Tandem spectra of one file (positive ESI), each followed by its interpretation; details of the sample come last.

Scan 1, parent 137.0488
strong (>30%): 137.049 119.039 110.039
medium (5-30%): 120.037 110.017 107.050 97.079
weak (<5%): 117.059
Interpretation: Precursor loses H2O to 119.039, HCN to 110.039. Fragments with one fitting formula: 107.050 C7H7O+. No formula scored well. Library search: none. Elutes at 23 s.

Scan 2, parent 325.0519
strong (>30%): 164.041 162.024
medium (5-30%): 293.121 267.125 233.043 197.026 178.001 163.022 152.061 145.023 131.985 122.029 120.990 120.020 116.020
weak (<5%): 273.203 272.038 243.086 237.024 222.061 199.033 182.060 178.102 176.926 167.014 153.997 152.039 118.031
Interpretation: [M+H]+ of C10H16N2O6S2, probably N,N'-Diacetyl-L-cystine, CC(=O)NC(CSSCC(NC(C)=O)C(=O)O)C(=O)O. Class: Carboxylic acids and derivatives. Elutes at 47 s.
Annotated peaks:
m/z 233.043 C8H13N2O2S2+ loss of C2H4O4
m/z 222.061 C8H16NO2S2+ loss of C2HNO4
m/z 197.026 C9H9O3S+ loss of CH8N2O3S
m/z 178.001 C5H8NO2S2+ loss of C5H9NO4
m/z 164.041 C8H8N2S+•
m/z 163.022 C9H7OS+ loss of CH10N2O5S
m/z 162.024 C8H6N2S+•
m/z 153.997 C6H4NO2S+ loss of C4H13NO4S
m/z 122.029 C3H8NO2S+
m/z 120.990 C2H5N2S2+
m/z 118.031 C4H8NOS+
Chance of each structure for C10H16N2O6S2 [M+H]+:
N,N'-Diacetyl-L-cystine, CC(=O)NC(CSSCC(NC(C)=O)C(=O)O)C(=O)O, p=0.82
CC(=O)NC(CSSCC(NC(C)=O)C(=O)O)OC=O, p=0.04
something else, p=0.14

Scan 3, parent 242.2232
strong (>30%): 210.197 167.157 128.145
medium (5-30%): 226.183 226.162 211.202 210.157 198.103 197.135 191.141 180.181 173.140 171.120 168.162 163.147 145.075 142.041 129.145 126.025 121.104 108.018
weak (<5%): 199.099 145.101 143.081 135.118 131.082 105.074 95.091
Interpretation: Tentative composition C13H28N3O+. This scan alone may not settle the call. Some main peaks are unassigned, so the spectrum may be mixed. Elutes at 263 s.

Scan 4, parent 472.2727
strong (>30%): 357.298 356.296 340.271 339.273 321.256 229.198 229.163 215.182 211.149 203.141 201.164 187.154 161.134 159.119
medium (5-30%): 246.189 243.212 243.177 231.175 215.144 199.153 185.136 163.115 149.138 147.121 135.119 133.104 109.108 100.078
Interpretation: Tentative composition C24H42NO6S+. Class: Steroids and steroid derivatives. Elutes at 263 s.
Annotated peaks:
m/z 339.273 C21H39OS+ loss of C3H3NO5
m/z 246.189 C13H28NOS+
m/z 243.212 C18H27+
m/z 243.177 C14H27OS+
m/z 231.175 C16H23O+
m/z 229.198 C14H29S+
m/z 229.163 C13H25OS+
m/z 215.144 C15H19O+
m/z 211.149 C16H19+
m/z 201.164 C15H21+
m/z 199.153 C12H23S+
m/z 185.136 C11H21S+
m/z 163.115 C8H19OS+
m/z 161.134 C12H17+
m/z 147.121 C8H19S+
m/z 133.104 C7H17S+

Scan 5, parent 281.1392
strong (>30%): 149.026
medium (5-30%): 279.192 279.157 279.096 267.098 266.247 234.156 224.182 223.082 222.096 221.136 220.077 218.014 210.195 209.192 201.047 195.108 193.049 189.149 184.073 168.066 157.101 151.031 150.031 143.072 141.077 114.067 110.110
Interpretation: Tentative composition C15H21O5+. This scan alone may not settle the call. Some main peaks are unassigned, so the spectrum may be mixed. Elutes at 286 s.

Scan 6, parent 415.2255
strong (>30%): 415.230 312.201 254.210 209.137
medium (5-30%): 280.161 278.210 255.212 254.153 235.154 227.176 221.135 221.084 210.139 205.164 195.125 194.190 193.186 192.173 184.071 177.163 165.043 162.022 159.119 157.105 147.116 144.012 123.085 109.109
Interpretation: No formula scored well. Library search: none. Elutes at 289 s.

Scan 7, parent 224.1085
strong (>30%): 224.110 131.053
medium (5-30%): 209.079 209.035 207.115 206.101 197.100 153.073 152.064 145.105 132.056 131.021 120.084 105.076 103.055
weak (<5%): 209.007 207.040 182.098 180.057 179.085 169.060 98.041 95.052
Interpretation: Fragments with one fitting formula: 103.055 C8H7+. Tentative formulas, best first: C12H18NOS+ (score 0.13, explains 46%). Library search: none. Elutes at 289 s.

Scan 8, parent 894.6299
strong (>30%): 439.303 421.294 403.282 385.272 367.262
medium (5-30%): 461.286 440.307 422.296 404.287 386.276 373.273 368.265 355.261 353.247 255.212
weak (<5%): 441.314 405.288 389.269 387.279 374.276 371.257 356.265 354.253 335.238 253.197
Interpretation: Ion C50H88NO12+, likely [2M+NH4]+ of C25H42O6; structure open. Class: Steroids and steroid derivatives. Another ion of the same compound would help confirm this. Elutes at 302 s.
Annotated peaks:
m/z 461.286 C34H37O+
m/z 439.303 C32H39O+
m/z 421.294 C25H41O5+
m/z 385.272 C25H37O3+
m/z 373.273 C24H37O3+
m/z 371.257 C24H35O3+
m/z 367.262 C25H35O2+
m/z 353.247 C24H33O2+
m/z 335.238 C24H31O+
m/z 255.212 C19H27+

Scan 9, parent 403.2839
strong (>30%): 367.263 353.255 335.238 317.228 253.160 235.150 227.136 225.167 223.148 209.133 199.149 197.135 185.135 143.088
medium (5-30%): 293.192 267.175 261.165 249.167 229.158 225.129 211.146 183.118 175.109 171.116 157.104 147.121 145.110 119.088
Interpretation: Tentative composition C25H39O4+. This scan alone may not settle the call. Some main peaks are unassigned, so the spectrum may be mixed. Elutes at 318 s.

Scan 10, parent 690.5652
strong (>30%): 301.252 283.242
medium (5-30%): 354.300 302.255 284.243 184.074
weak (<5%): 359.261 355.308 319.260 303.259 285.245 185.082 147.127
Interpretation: Tentative composition C42H76NO6+. Elutes at 333 s.
Annotated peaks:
m/z 354.300 C21H40NO3+
m/z 301.252 C21H33O+
m/z 283.242 C21H31+
m/z 184.074 C9H12O4+•

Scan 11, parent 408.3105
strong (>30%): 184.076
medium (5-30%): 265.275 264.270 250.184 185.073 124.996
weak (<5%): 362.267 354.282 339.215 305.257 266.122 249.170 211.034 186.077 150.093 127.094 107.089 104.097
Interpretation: Tentative formulas, best first: C24H42NO4+ (score 0.56, explains 46%). Under C24H42NO4+: peaks explained: 264.270 C18H34N+, 184.076 C12H10NO+, 150.093 C9H12NO+. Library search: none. Elutes at 452 s.

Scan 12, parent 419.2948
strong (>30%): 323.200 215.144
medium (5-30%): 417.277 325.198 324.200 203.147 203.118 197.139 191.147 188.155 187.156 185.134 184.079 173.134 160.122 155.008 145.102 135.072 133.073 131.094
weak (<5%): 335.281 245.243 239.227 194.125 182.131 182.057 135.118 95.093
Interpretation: Fragments with one fitting formula: 173.134 C13H17+, 145.102 C11H13+. No formula scored well. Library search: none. Elutes at 465 s.

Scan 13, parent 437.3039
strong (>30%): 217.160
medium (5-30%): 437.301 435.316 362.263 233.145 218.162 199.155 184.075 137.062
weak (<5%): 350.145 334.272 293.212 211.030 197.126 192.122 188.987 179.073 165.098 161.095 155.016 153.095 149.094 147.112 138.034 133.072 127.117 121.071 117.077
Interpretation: Tentative composition C27H42NaO3+. Another ion of the same compound would help confirm this. Elutes at 474 s.
Annotated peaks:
m/z 437.301 C27H42NaO3+ (precursor)
m/z 217.160 C15H21O+

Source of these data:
Source given for the study: animalia
Mass spectrometer: maXis
Preparation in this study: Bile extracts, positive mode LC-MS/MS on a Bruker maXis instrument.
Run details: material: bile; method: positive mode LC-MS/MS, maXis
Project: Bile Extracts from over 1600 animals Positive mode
